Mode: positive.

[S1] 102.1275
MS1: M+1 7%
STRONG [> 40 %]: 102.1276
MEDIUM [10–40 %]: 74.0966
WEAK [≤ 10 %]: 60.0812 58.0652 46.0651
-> [M+H]+ of C6H15N, probably Triethylamine, CCN(CC)CC. Likely class: Organonitrogen compounds. Confidence 0.71. Retention 10.4 min. CE 50.
Annotated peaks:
- 46.0651: C2H8N+ loss of C4H8
- 58.0652: C3H8N+ loss of C3H8
- 60.0812: C3H10N+ loss of C3H6
- 74.0966: C4H12N+ loss of C2H4
- 102.1276: C6H16N+ (precursor)
Structure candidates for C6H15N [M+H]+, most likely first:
- Triethylamine, CCN(CC)CC: 0.71
- other: 0.29

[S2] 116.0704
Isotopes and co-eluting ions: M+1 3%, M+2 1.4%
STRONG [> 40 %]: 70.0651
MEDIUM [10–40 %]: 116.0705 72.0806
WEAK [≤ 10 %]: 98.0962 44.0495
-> C5H10NO2+; most likely C5H9NO2 as [M+H]+. No structure assigned. Likely class: Carboxylic acids and derivatives. Confidence 0.84. Retention 10.4 min. CE 50.
Annotated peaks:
- 44.0495: C2H6N+ loss of C3H4O2
- 70.0651: C4H8N+ loss of CH2O2
- 72.0806: C4H10N+ loss of CO2
- 116.0705: C5H10NO2+ (precursor)
Structure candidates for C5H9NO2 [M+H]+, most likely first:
- Proline, O=C(O)C1CCCN1: 0.37
- other: 0.63

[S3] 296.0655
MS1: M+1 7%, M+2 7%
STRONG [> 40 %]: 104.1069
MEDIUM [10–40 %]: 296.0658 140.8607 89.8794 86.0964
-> Likely Glycero-3-phosphocholine, C[N+](C)(C)CCOP(=O)([O-])OCC(O)CO or a close isomer (C8H20NO6P, [M+K]+). Confidence 0.80. Retention 10.3 min. CE 50.
Annotated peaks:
- 86.0964: C5H12N+
- 104.1069: C5H14NO+ loss of C3H6KO5P
- 296.0658: C8H20KNO6P+ (precursor)
Structure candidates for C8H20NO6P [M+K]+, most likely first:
- Glycero-3-phosphocholine, C[N+](C)(C)CCOP(=O)([O-])OCC(O)CO: 0.22
- other: 0.78

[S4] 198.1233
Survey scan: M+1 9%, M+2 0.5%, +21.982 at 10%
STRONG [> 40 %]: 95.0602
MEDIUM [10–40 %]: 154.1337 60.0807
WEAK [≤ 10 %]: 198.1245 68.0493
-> [M+H]+ of C9H15N3O2, probably Hercynine, C[N+](C)(C)C(Cc1cnc[nH]1)C(=O)[O-]. Likely class: Carboxylic acids and derivatives. Confidence 0.71. Retention 10.3 min. CE 50.
Annotated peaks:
- 60.0807: C3H10N+ protonated trimethylamine
- 68.0493: C4H6N+ loss of C5H10N2O2
- 95.0602: C5H7N2+ loss of C4H9NO2
- 154.1337: C8H16N3+ loss of CO2
- 198.1245: C9H16N3O2+ (precursor)
Structure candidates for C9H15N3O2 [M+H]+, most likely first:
- Hercynine, C[N+](C)(C)C(Cc1cnc[nH]1)C(=O)[O-]: 0.71
- other: 0.29

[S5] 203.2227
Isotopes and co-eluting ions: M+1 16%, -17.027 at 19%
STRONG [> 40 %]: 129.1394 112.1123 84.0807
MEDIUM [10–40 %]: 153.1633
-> C10H27N4+; most likely C10H26N4 as [M+H]+. No structure assigned. Some main peaks are unassigned, so the spectrum may be mixed. Retention 10.4 min. CE 50.

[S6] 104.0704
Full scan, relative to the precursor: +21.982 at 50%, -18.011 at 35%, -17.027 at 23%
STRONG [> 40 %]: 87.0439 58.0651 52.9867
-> Ion formula C4H10NO2+; adduct and structure open. Confidence 1.00. Retention 10.3 min. CE 50.
Annotated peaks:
- 58.0651: C3H8N+ loss of CH2O2
- 87.0439: C4H7O2+ loss of NH3
Structure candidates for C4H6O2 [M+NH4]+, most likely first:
- gamma-Butyrolactone, O=C1CCCO1: 0.30
- other: 0.70

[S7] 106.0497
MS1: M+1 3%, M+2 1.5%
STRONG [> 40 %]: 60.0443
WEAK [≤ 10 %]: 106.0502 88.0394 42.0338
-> [M+H]+ of C3H7NO3, probably SERINE, NC(CO)C(=O)O. Likely class: Carboxylic acids and derivatives. Confidence 0.85. Retention 10.4 min. CE 50.
Annotated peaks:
- 42.0338: C2H4N+ loss of CH2O2 + H2O
- 60.0443: C2H6NO+ loss of CH2O2
- 88.0394: C3H6NO2+ loss of H2O
- 106.0502: C3H8NO3+ (precursor)
Structure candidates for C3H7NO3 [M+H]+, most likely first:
- SERINE, NC(CO)C(=O)O: 0.85
- other: 0.15

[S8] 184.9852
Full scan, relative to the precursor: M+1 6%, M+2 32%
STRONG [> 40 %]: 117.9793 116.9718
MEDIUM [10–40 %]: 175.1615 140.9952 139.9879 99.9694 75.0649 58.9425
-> Reads as inorganic or metal-containing ion. Confidence 0.80. Retention 10.3 min. CE 50.

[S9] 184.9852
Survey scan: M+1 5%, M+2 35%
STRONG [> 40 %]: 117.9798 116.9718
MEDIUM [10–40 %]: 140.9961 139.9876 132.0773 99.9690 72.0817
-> Reads as inorganic or metal-containing ion. Confidence 0.80. Retention 10.4 min. CE 50.

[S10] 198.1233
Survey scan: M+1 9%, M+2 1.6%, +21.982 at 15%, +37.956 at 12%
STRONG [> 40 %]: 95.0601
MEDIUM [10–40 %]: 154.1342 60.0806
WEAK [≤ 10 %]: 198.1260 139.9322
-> [M+H]+ of C9H15N3O2, probably Hercynine, C[N+](C)(C)C(Cc1cnc[nH]1)C(=O)[O-]. Likely class: Carboxylic acids and derivatives. Confidence 0.71. Retention 10.4 min. CE 50.
Annotated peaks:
- 60.0806: C3H10N+ protonated trimethylamine
- 95.0601: C5H7N2+ loss of C4H9NO2
- 154.1342: C8H16N3+ loss of CO2
Structure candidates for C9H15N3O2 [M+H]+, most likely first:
- Hercynine, C[N+](C)(C)C(Cc1cnc[nH]1)C(=O)[O-]: 0.71
- other: 0.29

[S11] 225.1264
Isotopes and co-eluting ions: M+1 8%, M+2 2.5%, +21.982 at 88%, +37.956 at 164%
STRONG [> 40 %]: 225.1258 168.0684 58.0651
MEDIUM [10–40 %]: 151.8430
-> C8H21N2O3S+; most likely C8H20N2O3S as [M+H]+. No structure assigned. Confidence 0.72. Retention 10.3 min. CE 50.
Annotated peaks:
- 58.0651: C3H8N+ loss of C5H13NO3S
- 168.0684: C5H14NO3S+ loss of C3H7N
- 225.1258: C8H21N2O3S+ (precursor)

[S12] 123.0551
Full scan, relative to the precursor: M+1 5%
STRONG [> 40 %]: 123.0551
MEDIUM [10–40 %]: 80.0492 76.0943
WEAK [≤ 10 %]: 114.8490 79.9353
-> C6H7N2O+; most likely C6H6N2O as [M+H]+. No structure assigned. Retention 10.3 min. CE 50.

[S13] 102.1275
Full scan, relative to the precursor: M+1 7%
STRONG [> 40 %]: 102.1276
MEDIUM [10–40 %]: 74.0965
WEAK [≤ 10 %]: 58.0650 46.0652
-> [M+H]+ of C6H15N, probably Triethylamine, CCN(CC)CC. Likely class: Organonitrogen compounds. Confidence 0.71. Retention 10.3 min. CE 50.
Annotated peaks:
- 46.0652: C2H8N+ loss of C4H8
- 58.0650: C3H8N+ loss of C3H8
- 74.0965: C4H12N+ loss of C2H4
- 102.1276: C6H16N+ (precursor)
Structure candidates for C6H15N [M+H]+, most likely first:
- Triethylamine, CCN(CC)CC: 0.71
- other: 0.29

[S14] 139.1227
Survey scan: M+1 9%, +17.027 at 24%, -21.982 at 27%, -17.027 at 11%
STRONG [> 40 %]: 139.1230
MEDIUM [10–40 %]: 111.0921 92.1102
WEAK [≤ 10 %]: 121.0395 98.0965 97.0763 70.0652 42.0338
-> Ion formula C8H15N2+; adduct and structure open. Confidence 1.00. Retention 10.3 min. CE 50.
Annotated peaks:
- 42.0338: C2H4N+ loss of C6H11N
- 70.0652: C4H8N+ loss of C4H7N
- 97.0763: C5H9N2+ loss of C3H6
- 98.0965: C6H12N+ loss of C2H3N
- 111.0921: C6H11N2+ loss of C2H4
- 139.1230: C8H15N2+ (precursor)

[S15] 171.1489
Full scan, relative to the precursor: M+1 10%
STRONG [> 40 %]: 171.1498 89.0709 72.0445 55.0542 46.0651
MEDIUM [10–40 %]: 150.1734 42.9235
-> [M+H]+ of C9H18N2O, probably 3-Cyclohexyl-1,1-dimethylurea, CN(C)C(=O)NC1CCCCC1. Likely class: Organic carbonic acids and derivatives. Confidence 0.90. Retention 10.3 min. CE 50.
Annotated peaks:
- 46.0651: C2H8N+ loss of C7H11NO
- 55.0542: C4H7+ loss of C5H12N2O
- 72.0445: C3H6NO+ loss of C6H13N
- 89.0709: C3H9N2O+ loss of C6H10
- 171.1498: C9H19N2O+ (precursor)
Structure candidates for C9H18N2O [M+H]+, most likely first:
- 3-Cyclohexyl-1,1-dimethylurea, CN(C)C(=O)NC1CCCCC1: 0.90
- other: 0.10

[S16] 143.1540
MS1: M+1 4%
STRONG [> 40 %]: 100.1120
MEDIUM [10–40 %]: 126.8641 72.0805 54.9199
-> C8H19N2+; most likely C8H18N2 as [M+H]+. No structure assigned. Confidence 0.86. Retention 10.3 min. CE 50.
Annotated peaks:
- 72.0805: C4H10N+ loss of C4H9N
- 100.1120: C6H14N+ loss of C2H5N

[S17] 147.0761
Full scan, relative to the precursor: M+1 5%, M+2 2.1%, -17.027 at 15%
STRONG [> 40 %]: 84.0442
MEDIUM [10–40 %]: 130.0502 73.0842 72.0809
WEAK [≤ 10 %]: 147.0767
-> [M+H]+ of C5H10N2O3, probably Glutamine, NC(=O)CCC(N)C(=O)O. Confidence 0.90. Retention 10.3 min. CE 50.
Annotated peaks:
- 72.0809: C4H10N+ loss of CHNO3
- 84.0442: C4H6NO+ loss of CH5NO2
- 130.0502: C5H8NO3+ loss of NH3
- 147.0767: C5H11N2O3+ (precursor)
Structure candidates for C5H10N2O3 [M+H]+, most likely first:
- Glutamine, NC(=O)CCC(N)C(=O)O: 0.90
- other: 0.10

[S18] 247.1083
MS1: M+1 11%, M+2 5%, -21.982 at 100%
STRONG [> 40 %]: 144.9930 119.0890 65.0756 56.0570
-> Ion formula C8H20N2NaO3S+; adduct and structure open. This ion alone may not settle the call. Some main peaks are unassigned, so the spectrum may be mixed. Retention 10.3 min. CE 50.

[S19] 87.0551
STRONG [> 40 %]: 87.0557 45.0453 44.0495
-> C3H7N2O+; most likely C3H6N2O as [M+H]+. No structure assigned. A better scan would help confirm this. Confidence 0.91. The spectrum may be mixed. Retention 10.3 min. CE 50.
Annotated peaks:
- 44.0495: C2H6N+ loss of HNCO
- 87.0557: C3H7N2O+ (precursor)
Structure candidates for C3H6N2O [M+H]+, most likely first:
- 4-aminoazetidin-2-one, NC1CC(=O)N1: 0.12
- 4-methyl-1,3-diazetidin-2-one, CC1NC(=O)N1: 0.12
- 2-Imidazolidinone, O=C1NCCN1: 0.10
- other: 0.66

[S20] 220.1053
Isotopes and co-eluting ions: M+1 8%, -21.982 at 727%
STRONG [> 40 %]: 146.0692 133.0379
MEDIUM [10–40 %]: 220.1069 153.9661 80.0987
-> Best ion formula, uncertain: C9H15N3NaO2+. Confidence 0.79. Retention 10.3 min. CE 50.
Annotated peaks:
- 133.0379: C5H6N2NaO+ loss of C4H9NO
- 146.0692: C6H9N3Na+ loss of C3H6O2
- 220.1069: C9H15N3NaO2+ (precursor)

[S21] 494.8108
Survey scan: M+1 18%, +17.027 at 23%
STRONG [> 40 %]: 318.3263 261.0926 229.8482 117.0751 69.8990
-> Reads as inorganic or metal-containing ion. A better scan would help confirm this. Confidence 0.78. Retention 10.3 min. CE 50.

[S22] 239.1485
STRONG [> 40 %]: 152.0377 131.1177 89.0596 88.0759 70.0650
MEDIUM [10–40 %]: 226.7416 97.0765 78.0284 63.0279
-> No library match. No formula scored well. Fragments with one fitting formula: 131.1177 C6H15N2O+, 89.0596 C4H9O2+, 88.0759 C4H10NO+, 70.0650 C4H8N+. The spectrum may be mixed. Retention 10.4 min. CE 50.

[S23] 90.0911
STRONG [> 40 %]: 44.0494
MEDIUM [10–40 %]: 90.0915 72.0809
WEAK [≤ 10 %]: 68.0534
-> C4H12NO+; most likely C4H11NO as [M+H]+. No structure assigned. Confidence 0.84. The spectrum may be mixed. Retention 10.3 min. CE 50.
Annotated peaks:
- 44.0494: C2H6N+ loss of C2H6O
- 72.0809: C4H10N+ loss of H2O
- 90.0915: C4H12NO+ (precursor)
Structure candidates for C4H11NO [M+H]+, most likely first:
- Dimethylethanolamine, CN(C)CCO: 0.41
- 2-(ethylamino)ethanol, CCNCCO: 0.09
- 3-hydroxypropyl(methanidyl)azanium, [CH2-][NH2+]CCCO: 0.03
- other: 0.47

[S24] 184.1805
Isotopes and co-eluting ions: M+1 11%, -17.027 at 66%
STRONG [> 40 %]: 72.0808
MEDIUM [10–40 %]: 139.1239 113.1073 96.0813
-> C10H22N3+; most likely C10H21N3 as [M+H]+. No structure assigned. Confidence 0.78. Retention 10.4 min. CE 50.
Annotated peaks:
- 72.0808: C4H10N+ loss of C6H12N2
- 96.0813: C6H10N+ loss of C4H12N2
- 113.1073: C6H13N2+ loss of C4H9N

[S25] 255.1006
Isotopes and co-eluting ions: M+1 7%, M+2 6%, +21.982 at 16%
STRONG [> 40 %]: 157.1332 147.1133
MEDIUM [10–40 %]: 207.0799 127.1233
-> Best ion formula, uncertain: C8H19N2O5S+. Confidence 0.55. Retention 10.4 min. CE 50.
Annotated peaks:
- 127.1233: C7H15N2+ loss of CH4O5S
- 147.1133: C6H15N2O2+ loss of C2H4O3S
- 157.1332: C8H17N2O+ loss of H2O4S
- 207.0799: C7H15N2O3S+ loss of CH4O2

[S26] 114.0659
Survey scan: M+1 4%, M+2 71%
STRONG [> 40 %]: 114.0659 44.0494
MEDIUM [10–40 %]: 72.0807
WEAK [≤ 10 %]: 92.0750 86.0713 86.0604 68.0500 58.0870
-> [M+H]+ of C4H7N3O, probably Creatinine, CN1CC(=O)NC1=N. Likely class: Carboxylic acids and derivatives. Confidence 0.86. Retention 10.3 min. CE 50.
Annotated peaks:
- 44.0494: C2H6N+ loss of C2H2N2O
- 86.0713: C3H8N3+ loss of CO
- 114.0659: C4H8N3O+ (precursor)
Structure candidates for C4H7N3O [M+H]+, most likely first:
- Creatinine, CN1CC(=O)NC1=N: 0.86
- other: 0.14

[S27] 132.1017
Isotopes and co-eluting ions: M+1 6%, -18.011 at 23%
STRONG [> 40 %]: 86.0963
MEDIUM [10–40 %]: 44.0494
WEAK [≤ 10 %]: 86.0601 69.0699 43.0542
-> Likely Leucine, CC(C)CC(N)C(=O)O or a close isomer (C6H13NO2, [M+H]+). Confidence 0.83. Retention 10.3 min. CE 50.
Annotated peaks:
- 44.0494: C2H6N+ loss of C4H8O2
- 69.0699: C5H9+ loss of CH5NO2
- 86.0601: C4H8NO+ loss of C2H6O
- 86.0963: C5H12N+ loss of CH2O2
Structure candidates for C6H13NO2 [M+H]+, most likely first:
- Leucine, CC(C)CC(N)C(=O)O: 0.83
- other: 0.17

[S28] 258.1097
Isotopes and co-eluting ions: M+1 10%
STRONG [> 40 %]: 104.1070
MEDIUM [10–40 %]: 258.1093 184.0726 161.0633 125.0003 86.0967 83.1198 74.0591
-> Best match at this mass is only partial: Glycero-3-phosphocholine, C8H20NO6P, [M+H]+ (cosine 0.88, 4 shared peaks). Formula candidates: C8H21NO6P+ 0.73. If C8H21NO6P+: fragment formulas: 184.0726 C5H15NO4P+, 125.0003 C2H6O4P+, 104.1070 C5H14NO+, 86.0967 C5H12N+, 74.0591 C3H8NO+. Retention 10.4 min. CE 50.

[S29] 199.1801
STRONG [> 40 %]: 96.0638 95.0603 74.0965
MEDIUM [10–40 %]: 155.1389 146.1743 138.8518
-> C11H23N2O+; most likely C11H22N2O as [M+H]+. No structure assigned. A better scan would help confirm this. Confidence 0.84. The spectrum may be mixed. Retention 10.3 min. CE 50.
Annotated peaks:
- 74.0965: C4H12N+ loss of C7H11NO
- 95.0603: C5H7N2+ loss of C6H16O
Structure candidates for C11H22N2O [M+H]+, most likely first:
- 3-cyclohexyl-1,1-diethylurea, CCN(CC)C(=O)NC1CCCCC1: 0.10
- other: 0.90

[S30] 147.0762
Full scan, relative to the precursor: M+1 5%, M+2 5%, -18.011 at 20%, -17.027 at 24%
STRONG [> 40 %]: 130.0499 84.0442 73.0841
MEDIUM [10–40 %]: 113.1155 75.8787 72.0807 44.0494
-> [M+H]+ of C5H10N2O3, probably Glutamine, NC(=O)CCC(N)C(=O)O. Likely class: Carboxylic acids and derivatives. Confidence 0.88. Retention 10.4 min. CE 50.
Annotated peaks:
- 44.0494: C2H6N+ loss of C3H5NO3
- 72.0807: C4H10N+ loss of CHNO3
- 84.0442: C4H6NO+ loss of CH5NO2
- 130.0499: C5H8NO3+ loss of NH3
Structure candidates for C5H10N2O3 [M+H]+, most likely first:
- Glutamine, NC(=O)CCC(N)C(=O)O: 0.88
- other: 0.12

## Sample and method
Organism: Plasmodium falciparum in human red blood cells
MS platform: Thermo Orbitrap Exploris 240
Run details: strain: PfD7-GFP; material: red blood cells; treatment: vehicle (DMSO); health: infected; time: 12 h; chromatography: HILIC; Atlantis Premier BEH Z-HILIC (100 x 2.1mm, 1.7um)
Title: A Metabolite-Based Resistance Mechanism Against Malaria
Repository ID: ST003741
